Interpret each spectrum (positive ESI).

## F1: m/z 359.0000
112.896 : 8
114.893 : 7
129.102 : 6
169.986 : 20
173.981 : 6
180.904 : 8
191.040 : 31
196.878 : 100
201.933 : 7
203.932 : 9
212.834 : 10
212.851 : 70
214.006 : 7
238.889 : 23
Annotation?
Reads as inorganic or metal-containing ion. Estimated probability 0.65. Retention time: 0.3 min.

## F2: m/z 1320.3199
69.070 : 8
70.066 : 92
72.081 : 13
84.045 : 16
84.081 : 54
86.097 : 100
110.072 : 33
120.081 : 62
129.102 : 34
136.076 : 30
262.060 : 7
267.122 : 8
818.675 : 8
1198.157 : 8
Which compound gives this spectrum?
Low-mass fragments fit 136.076 C8H10NO+, 129.102 C6H13N2O+, 120.081 C8H10N+, 110.072 C5H8N3+, 86.097 C5H12N+, 84.081 C5H10N+, 84.045 C4H6NO+, 72.081 C4H10N+, 70.066 C4H8N+, 69.070 C5H9+. Commonly read as 136.076 (tyrosine immonium), 120.081 (phenylalanine immonium), 110.072 (histidine immonium), though other structures fit. Retention time: 4.5 min.

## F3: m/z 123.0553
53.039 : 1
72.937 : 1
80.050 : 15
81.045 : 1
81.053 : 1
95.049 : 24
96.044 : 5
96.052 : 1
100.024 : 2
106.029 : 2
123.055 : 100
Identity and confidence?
C6H6N2O, seen as [M+H]+; assigned to Nicotinamide, NC(=O)c1cccnc1. Retention time: 0.3 min.

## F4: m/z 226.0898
53.072 : 5
58.982 : 5
124.022 : 13 [C6H6NS+]
142.032 : 30 [C6H8NOS+ (loss of C5H8O)]
154.189 : 6
164.837 : 7
170.027 : 100 [C7H8NO2S+ (loss of C4H8)]
180.085 : 14 [C10H14NS+ (loss of CH2O2)]
185.928 : 8
188.218 : 6
199.770 : 7
203.937 : 10
226.091 : 40 [C11H16NO2S+ (precursor)]
Best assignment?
Tentative composition C11H16NO2S+. Estimated probability 0.73. Retention time: 3.3 min.

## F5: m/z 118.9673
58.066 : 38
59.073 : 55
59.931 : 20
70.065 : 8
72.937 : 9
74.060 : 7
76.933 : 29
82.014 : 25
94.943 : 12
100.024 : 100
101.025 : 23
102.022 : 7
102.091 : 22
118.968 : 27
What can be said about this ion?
No confident match or formula. Retention time: 0.2 min.

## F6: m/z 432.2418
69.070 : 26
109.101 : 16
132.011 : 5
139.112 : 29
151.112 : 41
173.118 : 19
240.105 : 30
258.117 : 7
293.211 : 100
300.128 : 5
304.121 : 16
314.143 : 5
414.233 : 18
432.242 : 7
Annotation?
Tentative formulas, best first: C21H38NO6S+ (score 0.70, explains 82%). If right, neutral C21H37NO6S, [M+H]+. Under C21H38NO6S+: fragments: 314.143 C15H24NO4S+, 304.121 C13H22NO5S+, 300.128 C14H22NO4S+, 293.211 C18H29O3+, 240.105 C12H18NO2S+, 173.118 C9H17O3+, 151.112 C10H15O+, 139.112 C9H15O+, 132.011 C4H6NO2S+, 109.101 C8H13+, 69.070 C5H9+. Retention time: 3.8 min.

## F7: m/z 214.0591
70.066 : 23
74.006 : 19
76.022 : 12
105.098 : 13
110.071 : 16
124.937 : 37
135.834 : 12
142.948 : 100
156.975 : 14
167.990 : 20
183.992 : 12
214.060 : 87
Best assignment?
Tentative composition C6H13KN3O3+. This ion alone may not settle the call. Retention time: 0.3 min.

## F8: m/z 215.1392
55.935 : 3
70.065 : 100 [C4H8N+]
84.960 : 10
170.914 : 4
172.953 : 3
185.902 : 4
187.917 : 5
188.925 : 13
196.929 : 3
203.911 : 6
205.927 : 3
215.139 : 23 [C10H19N2O3+ (precursor)]
Best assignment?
Likely formula C10H18N2O3 ([M+H]+, ion C10H19N2O3+). Estimated probability 0.75. Retention time: 0.4 min.

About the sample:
Organism or sample type: Mus musculus
MS platform: Q Exactive
Sex: female
Extract: methanol-water (1:1)
Method: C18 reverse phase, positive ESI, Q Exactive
Material: uterine cervix
Title: ABX 3D Mouse Plates 17-21
MassIVE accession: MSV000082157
